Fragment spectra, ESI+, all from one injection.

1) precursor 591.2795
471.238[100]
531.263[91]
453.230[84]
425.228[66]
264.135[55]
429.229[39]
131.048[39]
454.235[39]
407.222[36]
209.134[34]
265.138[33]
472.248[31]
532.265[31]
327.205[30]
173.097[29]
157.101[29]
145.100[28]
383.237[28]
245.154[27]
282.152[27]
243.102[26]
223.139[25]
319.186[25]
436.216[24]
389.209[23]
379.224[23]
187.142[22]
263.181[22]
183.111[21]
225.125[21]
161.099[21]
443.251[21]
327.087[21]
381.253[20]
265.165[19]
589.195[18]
Tentative composition C31H43O11+. Confidence 0.59. Observed at 4.0 min.
Peak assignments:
131.048 C9H7O+
145.100 C11H13+
157.101 C12H13+
173.097 C12H13O+
209.134 C16H17+
225.125 C16H17O+
243.102 C15H15O3+
245.154 C16H21O2+
263.181 C20H23+
265.165 C12H25O6+
327.087 C18H15O6+
379.224 C25H31O3+
383.237 C28H31O+
407.222 C26H31O4+
425.228 C26H33O5+
429.229 C25H33O6+
471.238 C27H35O7+

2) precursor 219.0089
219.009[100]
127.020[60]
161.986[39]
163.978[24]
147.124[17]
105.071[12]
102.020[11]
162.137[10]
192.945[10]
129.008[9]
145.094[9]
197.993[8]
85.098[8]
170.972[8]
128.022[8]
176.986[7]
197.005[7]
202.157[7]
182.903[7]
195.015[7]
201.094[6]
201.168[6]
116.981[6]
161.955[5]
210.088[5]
Tentative composition C8H9Cl2N2O+. Observed at 4.1 min.

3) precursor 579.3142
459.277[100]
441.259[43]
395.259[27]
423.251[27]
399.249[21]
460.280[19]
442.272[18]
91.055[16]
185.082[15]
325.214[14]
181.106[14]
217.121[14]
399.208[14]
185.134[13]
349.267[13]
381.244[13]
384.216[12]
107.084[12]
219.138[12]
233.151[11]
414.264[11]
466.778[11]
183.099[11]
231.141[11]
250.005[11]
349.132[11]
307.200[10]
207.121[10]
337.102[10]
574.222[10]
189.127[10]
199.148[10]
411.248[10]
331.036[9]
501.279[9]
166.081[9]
Neutral losses: C6H12O6 to 399.249. Observed at 4.2 min.

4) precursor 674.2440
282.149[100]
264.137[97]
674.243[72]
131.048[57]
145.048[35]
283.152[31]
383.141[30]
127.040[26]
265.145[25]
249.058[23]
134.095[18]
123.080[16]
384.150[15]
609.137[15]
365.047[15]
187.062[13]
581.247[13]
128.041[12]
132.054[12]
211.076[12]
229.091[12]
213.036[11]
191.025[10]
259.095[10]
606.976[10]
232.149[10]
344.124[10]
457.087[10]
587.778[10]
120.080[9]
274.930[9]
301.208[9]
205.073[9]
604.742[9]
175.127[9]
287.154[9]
Candidate ion formulas, none certain: C33H40NO14+, score 0.23. Observed at 4.2 min.

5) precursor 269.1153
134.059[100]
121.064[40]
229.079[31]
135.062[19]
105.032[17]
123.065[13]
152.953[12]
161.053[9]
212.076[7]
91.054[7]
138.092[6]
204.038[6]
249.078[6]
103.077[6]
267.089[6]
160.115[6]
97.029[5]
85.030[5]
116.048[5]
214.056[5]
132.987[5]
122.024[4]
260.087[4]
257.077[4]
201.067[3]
Low-mass fragments fit 138.092 C8H12NO+, 103.077 C5H11O2+, 91.054 C7H7+, 85.030 C4H5O2+. Observed at 4.5 min.

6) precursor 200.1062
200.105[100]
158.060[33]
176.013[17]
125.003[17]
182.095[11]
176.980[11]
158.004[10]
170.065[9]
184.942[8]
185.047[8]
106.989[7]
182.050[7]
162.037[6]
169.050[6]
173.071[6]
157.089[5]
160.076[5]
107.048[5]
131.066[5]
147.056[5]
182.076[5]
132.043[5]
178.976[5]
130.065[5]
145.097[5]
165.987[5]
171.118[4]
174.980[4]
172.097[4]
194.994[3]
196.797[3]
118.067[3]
Likely formula C13H13NO ([M+H]+, ion C13H14NO+). Observed at 4.8 min.

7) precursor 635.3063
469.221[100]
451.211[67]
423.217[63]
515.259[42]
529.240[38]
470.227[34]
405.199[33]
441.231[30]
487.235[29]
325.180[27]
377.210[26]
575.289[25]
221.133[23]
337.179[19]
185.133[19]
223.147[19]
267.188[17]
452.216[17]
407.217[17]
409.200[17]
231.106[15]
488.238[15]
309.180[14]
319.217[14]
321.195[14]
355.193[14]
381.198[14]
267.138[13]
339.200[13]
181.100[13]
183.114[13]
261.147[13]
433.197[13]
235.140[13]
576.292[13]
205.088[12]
Tentative composition C33H47O12+. Confidence 0.52. Observed at 4.8 min.
Peak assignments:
181.100 C14H13+
185.133 C14H17+
221.133 C17H17+
223.147 C17H19+
261.147 C16H21O3+
267.138 C18H19O2+
325.180 C21H25O3+
337.179 C22H25O3+
339.200 C15H31O8+
377.210 C25H29O3+
405.199 C15H33O12+
409.200 C25H29O5+
423.217 C26H31O5+
441.231 C19H37O11+
469.221 C27H33O7+
487.235 C27H35O8+
515.259 C29H39O8+
529.240 C29H37O9+
575.289 C31H43O10+

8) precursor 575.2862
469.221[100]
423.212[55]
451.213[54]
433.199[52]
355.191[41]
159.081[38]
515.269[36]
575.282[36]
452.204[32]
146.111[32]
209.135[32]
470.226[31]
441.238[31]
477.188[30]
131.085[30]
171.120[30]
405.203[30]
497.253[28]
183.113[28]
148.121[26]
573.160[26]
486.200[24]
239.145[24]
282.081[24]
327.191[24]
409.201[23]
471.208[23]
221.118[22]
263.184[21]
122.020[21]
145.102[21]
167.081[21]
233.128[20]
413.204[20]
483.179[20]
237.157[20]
Low-mass fragments fit 145.102 C11H13+, 131.085 C10H11+. Observed at 4.8 min.

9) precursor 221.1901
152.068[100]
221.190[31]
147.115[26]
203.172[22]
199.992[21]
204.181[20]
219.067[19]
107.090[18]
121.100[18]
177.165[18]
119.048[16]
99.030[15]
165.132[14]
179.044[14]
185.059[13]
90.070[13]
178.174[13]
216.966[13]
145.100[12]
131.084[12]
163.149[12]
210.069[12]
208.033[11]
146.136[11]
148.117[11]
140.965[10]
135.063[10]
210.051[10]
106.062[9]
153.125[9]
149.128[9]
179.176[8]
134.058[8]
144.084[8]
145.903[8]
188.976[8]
Tentative composition C15H25O+. Some main peaks are unassigned, so the spectrum may be mixed. Observed at 5.6 min.

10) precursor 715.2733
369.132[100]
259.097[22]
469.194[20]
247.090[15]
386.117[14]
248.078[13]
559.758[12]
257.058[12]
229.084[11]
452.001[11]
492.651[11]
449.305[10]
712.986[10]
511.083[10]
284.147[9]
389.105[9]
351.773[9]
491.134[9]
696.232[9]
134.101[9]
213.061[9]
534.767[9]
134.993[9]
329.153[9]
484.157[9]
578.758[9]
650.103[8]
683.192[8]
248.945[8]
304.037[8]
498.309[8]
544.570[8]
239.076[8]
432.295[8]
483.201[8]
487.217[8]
Tentative composition C38H44NaO12+. A better scan would help confirm this. Confidence 0.63. Observed at 6.0 min.
Peak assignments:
134.993 C3H3O6+
213.061 C6H13O8+
239.076 C8H15O8+
259.097 C15H15O4+
469.194 C28H30NaO5+

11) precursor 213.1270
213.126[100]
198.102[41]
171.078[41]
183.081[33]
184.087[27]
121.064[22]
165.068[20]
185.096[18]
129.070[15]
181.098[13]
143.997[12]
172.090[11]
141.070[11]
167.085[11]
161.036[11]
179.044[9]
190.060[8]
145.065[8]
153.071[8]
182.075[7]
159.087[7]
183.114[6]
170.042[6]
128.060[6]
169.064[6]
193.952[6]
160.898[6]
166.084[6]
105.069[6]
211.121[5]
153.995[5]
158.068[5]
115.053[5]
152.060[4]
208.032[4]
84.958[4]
Ion formula C15H17O+; adduct and structure open. Observed at 6.0 min.

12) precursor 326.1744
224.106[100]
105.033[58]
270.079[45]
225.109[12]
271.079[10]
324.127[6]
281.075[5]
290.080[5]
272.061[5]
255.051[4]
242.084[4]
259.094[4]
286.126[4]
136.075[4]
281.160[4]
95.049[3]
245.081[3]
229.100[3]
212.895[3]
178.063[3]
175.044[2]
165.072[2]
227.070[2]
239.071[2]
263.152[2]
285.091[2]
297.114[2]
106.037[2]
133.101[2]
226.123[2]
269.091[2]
Likely formula C20H23NO3 ([M+H]+, ion C20H24NO3+). Confidence 0.90. Observed at 6.2 min.
Peak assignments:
105.033 C7H5O+
136.075 C8H10NO+
224.106 C15H14NO+

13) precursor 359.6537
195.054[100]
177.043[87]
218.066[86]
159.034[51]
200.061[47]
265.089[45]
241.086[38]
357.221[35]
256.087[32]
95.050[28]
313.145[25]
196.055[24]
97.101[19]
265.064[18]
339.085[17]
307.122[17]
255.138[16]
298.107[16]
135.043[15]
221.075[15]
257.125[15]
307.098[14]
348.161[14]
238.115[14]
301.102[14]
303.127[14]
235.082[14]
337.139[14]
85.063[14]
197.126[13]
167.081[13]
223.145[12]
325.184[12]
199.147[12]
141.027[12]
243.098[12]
Low-mass fragments fit 97.101 C7H13+, 95.050 C6H7O+. Observed at 6.9 min.

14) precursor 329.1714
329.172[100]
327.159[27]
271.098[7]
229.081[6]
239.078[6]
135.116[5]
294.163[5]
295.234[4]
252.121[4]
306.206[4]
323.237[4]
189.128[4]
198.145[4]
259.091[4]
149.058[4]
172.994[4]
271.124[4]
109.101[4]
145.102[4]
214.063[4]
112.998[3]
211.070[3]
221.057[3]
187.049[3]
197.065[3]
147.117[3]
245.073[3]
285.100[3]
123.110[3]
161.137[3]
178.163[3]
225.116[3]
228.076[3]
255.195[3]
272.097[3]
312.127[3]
Ion formula C18H26NaO4+; adduct and structure open. Another ion of the same compound would help confirm this. Observed at 7.3 min.

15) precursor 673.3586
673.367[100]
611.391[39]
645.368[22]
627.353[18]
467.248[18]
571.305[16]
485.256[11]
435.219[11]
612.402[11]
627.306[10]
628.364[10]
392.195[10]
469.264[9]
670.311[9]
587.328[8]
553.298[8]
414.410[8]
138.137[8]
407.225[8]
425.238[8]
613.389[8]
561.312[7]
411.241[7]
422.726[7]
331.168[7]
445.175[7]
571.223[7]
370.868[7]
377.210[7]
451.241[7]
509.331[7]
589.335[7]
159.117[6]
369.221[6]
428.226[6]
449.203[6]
Neutral losses: CH2O2 to 627.353. Low-mass fragments fit 159.117 C12H15+. Observed at 7.4 min.

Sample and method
Organism: Citrus sinensis
MS platform: maXis 4G
Preparation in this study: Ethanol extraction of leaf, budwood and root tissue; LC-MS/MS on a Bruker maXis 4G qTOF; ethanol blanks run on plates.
Material: Roots
Extract: ethanol
Strain: Hamlin scion
Project: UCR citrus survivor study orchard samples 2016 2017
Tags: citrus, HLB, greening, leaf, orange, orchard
